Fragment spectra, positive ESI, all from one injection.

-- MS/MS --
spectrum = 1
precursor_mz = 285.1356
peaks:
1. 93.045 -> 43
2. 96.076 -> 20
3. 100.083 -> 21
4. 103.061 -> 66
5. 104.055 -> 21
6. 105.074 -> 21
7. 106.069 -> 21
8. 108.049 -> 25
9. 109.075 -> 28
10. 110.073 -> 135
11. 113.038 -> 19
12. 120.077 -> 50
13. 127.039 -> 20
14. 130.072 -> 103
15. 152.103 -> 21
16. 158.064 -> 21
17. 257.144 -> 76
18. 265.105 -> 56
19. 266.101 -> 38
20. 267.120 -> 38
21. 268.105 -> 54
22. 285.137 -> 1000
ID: Tentative composition C15H17N4O2+. A better scan would help confirm this. It comes off at 261 s.

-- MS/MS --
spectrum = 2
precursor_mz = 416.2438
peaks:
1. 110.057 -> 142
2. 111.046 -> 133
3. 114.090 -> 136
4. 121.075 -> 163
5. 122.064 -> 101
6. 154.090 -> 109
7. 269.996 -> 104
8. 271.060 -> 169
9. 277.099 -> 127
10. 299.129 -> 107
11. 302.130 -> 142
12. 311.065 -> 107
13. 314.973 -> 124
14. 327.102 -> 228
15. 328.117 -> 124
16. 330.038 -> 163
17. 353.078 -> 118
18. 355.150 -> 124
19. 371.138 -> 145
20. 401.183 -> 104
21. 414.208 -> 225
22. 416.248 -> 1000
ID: By mass alone: 111.046 C6H7O2+. It comes off at 269 s.

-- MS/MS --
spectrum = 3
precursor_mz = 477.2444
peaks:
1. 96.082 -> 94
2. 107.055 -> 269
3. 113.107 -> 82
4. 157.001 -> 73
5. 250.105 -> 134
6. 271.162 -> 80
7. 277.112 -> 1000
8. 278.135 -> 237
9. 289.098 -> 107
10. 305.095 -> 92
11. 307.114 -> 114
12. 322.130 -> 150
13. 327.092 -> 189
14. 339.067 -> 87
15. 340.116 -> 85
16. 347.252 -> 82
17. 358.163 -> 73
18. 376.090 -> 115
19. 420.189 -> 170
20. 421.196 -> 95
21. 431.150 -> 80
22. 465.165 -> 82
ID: By mass alone: 113.107 C6H13N2+, 96.082 C6H10N+. It comes off at 272 s.

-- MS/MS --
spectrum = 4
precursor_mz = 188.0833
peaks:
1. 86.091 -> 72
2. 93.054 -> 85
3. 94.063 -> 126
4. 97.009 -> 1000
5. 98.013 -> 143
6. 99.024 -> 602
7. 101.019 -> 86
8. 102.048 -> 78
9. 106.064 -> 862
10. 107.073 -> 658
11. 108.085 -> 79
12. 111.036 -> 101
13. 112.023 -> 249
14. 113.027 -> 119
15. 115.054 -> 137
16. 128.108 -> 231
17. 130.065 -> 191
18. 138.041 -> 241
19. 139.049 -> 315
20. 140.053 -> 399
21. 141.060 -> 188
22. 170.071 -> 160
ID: Neutral losses: H2O to 170.071. Formula candidates: C8H15NO2P+, score 0.56; C7H11FN3O2+, score 0.08. It comes off at 275 s.

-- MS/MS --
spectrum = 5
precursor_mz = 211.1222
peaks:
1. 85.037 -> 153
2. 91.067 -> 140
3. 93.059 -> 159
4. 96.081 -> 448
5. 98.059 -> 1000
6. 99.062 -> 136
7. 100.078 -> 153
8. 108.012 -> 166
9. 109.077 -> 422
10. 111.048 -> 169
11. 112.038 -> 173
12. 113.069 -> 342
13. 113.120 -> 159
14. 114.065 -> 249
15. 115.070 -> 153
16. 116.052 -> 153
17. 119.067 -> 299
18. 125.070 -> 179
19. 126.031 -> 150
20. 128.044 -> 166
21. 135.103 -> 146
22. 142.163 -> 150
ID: By mass alone: 109.077 C6H9N2+, 96.081 C6H10N+. It comes off at 275 s.

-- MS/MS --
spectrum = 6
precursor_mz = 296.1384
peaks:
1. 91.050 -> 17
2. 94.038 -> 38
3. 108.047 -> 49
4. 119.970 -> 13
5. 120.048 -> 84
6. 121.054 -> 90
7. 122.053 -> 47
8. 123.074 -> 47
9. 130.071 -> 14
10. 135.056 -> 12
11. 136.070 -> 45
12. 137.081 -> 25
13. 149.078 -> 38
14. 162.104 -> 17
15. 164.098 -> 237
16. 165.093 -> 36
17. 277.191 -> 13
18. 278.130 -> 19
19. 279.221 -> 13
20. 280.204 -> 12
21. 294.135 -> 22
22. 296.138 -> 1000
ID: Tentative composition C12H18N5O4+. It comes off at 276 s.

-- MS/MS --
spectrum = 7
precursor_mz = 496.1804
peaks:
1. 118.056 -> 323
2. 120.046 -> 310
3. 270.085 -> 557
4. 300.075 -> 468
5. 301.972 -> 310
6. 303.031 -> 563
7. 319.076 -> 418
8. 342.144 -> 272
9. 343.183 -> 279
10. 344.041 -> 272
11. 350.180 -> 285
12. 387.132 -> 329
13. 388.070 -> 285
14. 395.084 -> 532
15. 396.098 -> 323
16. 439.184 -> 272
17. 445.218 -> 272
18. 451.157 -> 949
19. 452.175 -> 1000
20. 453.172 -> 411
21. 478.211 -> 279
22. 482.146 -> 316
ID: Neutral losses: HNCO to 453.172, CH3NO to 451.157. It comes off at 278 s.

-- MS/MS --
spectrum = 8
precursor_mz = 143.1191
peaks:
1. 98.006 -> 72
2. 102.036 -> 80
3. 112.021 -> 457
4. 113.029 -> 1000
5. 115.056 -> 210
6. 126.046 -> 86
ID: Tentative composition C7H15N2O+. A better scan would help confirm this. Some main peaks are unassigned, so the spectrum may be mixed. It comes off at 289 s.

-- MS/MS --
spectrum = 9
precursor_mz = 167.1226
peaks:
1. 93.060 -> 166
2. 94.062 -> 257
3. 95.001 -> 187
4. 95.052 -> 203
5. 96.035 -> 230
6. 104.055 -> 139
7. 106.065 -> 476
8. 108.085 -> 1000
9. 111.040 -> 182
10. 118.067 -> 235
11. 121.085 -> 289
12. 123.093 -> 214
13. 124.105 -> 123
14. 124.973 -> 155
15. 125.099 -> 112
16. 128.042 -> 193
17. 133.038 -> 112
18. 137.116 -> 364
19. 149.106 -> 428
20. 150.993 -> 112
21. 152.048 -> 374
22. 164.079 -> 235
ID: No confident match or formula. It comes off at 317 s.

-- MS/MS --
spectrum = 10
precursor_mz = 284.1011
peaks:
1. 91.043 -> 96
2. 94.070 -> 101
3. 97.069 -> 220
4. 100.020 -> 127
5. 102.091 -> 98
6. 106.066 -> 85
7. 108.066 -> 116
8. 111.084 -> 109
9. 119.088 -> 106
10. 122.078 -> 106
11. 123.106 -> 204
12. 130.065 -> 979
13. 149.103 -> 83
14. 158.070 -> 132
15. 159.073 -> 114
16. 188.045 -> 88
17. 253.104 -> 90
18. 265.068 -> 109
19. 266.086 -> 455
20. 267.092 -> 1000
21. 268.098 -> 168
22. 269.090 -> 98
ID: Neutral losses: C6H8O6 to 108.066. It comes off at 322 s.

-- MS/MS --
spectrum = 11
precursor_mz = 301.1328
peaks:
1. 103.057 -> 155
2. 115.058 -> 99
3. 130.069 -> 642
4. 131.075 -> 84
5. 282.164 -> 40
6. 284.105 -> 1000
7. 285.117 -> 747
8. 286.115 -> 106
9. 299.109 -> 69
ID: Neutral losses: NH3 to 284.105. Tentative composition C15H17N4O3+. A better scan would help confirm this. Some main peaks are unassigned, so the spectrum may be mixed. It comes off at 352 s.

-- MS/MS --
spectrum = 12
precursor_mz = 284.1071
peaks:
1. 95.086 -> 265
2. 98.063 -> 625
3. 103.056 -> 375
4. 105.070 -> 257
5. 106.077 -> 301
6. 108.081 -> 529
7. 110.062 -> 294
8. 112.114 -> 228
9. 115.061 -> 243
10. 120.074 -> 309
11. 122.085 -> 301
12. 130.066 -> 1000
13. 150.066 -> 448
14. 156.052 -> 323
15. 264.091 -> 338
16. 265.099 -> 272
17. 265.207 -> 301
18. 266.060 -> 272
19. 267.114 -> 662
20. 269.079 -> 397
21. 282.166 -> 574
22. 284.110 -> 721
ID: By mass alone: 112.114 C7H14N+, 110.062 C6H8NO+. It comes off at 355 s.

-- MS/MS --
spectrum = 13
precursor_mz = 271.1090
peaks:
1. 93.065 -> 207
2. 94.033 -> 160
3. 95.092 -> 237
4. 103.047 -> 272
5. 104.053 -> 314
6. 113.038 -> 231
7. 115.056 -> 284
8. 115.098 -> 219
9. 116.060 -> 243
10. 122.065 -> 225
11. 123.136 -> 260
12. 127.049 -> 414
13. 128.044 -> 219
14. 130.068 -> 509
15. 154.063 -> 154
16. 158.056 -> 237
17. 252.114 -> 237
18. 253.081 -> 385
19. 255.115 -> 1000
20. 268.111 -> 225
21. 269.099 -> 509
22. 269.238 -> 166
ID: Unassigned. It comes off at 379 s.

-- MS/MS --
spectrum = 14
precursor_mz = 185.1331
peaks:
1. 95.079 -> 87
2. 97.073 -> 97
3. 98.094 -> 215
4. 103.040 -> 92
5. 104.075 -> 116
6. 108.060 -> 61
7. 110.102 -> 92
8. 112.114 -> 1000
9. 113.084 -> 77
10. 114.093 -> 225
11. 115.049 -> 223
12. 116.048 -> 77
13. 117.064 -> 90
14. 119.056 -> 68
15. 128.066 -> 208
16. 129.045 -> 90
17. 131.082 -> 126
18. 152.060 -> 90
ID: Unknown. It comes off at 386 s.

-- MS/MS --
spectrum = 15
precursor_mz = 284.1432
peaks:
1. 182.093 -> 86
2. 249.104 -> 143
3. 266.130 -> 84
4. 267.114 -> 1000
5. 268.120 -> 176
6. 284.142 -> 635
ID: Reads as metal adduct ion. It comes off at 392 s.

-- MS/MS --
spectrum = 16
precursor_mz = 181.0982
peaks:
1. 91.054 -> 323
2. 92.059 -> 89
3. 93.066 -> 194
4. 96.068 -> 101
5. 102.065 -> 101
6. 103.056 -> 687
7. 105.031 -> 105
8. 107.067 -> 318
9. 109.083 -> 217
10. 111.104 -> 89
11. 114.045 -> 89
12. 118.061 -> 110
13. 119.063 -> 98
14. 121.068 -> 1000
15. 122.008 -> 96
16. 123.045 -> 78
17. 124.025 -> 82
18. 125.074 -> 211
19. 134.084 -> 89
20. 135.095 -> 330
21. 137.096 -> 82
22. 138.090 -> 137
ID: Peaks explained: 103.056 C8H7+, 93.066 C2H9N2O2+, 91.054 C7H7+. Tentative composition C9H13N2O2+. Some main peaks are unassigned, so the spectrum may be mixed. It comes off at 398 s.

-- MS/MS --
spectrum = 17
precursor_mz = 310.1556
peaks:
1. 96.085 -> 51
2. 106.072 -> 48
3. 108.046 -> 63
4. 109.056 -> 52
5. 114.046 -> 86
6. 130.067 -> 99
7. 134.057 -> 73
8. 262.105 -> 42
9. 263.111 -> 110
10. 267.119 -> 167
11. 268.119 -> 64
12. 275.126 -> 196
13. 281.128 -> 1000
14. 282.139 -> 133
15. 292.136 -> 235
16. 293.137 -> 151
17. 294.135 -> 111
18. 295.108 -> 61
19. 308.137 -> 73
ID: Formula candidates: C18H20N3O2+, score 0.40. It comes off at 399 s.

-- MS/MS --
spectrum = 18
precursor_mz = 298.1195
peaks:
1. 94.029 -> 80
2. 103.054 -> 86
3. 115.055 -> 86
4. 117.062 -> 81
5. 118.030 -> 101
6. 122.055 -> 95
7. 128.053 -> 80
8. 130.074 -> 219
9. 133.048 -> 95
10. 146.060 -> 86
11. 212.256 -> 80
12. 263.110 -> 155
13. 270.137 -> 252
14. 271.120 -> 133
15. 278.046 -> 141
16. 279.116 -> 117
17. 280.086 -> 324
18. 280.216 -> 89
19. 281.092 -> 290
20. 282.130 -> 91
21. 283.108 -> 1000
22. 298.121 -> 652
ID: Neutral losses: NH3 to 281.092. Main product ions: 281.092 C16H13N2O3+, 118.030 C7H4NO+. Tentative composition C16H16N3O3+. It comes off at 399 s.

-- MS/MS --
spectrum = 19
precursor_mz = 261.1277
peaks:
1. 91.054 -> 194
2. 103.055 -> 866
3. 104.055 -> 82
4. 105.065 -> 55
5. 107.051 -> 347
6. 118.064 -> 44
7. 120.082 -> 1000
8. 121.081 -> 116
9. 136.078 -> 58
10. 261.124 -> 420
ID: Fragment formulas: 136.078 C8H10NO+, 120.082 C8H10N+, 103.055 C8H7+, 91.054 C7H7+. C14H17N2O3+; most likely C14H16N2O3 as [M+H]+. No structure assigned. It comes off at 404 s.

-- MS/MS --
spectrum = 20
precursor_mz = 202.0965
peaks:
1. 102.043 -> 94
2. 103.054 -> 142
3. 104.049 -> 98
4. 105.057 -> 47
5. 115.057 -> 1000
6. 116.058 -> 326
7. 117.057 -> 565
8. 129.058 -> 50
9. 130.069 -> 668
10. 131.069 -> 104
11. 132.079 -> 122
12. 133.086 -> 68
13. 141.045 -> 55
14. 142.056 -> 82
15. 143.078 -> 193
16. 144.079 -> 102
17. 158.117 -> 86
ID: Tentative composition C11H12N3O+. The call may need more than this one scan. Some main peaks are unassigned, so the spectrum may be mixed. It comes off at 410 s.

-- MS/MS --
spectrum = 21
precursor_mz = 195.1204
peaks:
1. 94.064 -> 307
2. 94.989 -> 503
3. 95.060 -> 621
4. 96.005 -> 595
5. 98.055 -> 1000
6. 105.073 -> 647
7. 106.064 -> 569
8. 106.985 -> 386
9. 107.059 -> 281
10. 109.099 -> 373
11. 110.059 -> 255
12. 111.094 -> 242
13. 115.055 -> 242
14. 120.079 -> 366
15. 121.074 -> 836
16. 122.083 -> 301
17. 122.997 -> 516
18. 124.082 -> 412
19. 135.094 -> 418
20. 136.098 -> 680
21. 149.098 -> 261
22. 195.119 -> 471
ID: Unassigned. It comes off at 411 s.

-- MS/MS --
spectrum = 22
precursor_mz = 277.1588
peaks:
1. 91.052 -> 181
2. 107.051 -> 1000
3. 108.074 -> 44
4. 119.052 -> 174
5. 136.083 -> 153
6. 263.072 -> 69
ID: Tentatively Cyclo(Tyr-Leu), CC(C)CC1NC(=O)C(Cc2ccc(O)cc2)NC1=O or a related isomer (C15H20N2O3, [M+H]+). Class: Carboxylic acids and derivatives. A better scan would help confirm this. It comes off at 428 s.
Chance of each structure for C15H20N2O3 [M+H]+: 0.46 Cyclo(Tyr-Leu), CC(C)CC1NC(=O)C(Cc2ccc(O)cc2)NC1=O; 0.11 CCC(C)C1NC(=O)C(Cc2ccc(O)cc2)NC1=O; 0.43 not listed

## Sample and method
Organism or sample type: Micromonospora craterilacus
Instrument: micrOTOF-Q II
Preparation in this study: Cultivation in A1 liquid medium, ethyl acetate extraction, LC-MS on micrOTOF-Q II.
Medium: A1 liquid medium
Material: culture extract
Extract: ethyl acetate
Dataset: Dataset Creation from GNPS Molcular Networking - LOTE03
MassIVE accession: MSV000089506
